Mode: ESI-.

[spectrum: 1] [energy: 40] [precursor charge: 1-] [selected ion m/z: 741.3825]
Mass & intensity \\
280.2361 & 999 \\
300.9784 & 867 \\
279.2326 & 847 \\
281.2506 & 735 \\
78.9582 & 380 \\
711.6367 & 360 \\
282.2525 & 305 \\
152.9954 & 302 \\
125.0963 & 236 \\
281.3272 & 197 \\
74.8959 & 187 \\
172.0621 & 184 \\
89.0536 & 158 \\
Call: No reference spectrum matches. Formula: undetermined. The spectrum may be mixed. Retention time: 10.2 min.

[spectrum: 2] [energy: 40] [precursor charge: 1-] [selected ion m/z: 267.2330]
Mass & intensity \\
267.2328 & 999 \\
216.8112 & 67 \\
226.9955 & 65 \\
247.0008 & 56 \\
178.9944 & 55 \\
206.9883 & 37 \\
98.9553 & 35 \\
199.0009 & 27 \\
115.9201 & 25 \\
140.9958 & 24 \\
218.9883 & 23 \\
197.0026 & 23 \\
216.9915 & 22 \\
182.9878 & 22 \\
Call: Best ion formula, uncertain: C17H31O2-. Retention time: 10.2 min.

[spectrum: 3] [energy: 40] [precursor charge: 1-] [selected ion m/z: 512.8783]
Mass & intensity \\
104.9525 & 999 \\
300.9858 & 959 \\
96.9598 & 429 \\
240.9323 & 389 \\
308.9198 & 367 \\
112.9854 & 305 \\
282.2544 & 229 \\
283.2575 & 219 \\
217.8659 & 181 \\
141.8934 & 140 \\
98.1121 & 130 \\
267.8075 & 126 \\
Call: Reads as inorganic or metal-containing ion. Estimated probability 0.65. The spectrum may be mixed. Retention time: 10.2 min.

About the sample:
Sample origin: Triticum aestivum
MS platform: Thermo Q Exactive HF-X Orbitrap
Sample: material: grain; strain: Zhengmai 7698; method: negative polarity, C18; extract: 80% methanol; chromatography: Reversed phase; Thermo Hypersil GOLD C18 (100 x 2.1mm, 1.9um); cultivar: ZM7698
Project: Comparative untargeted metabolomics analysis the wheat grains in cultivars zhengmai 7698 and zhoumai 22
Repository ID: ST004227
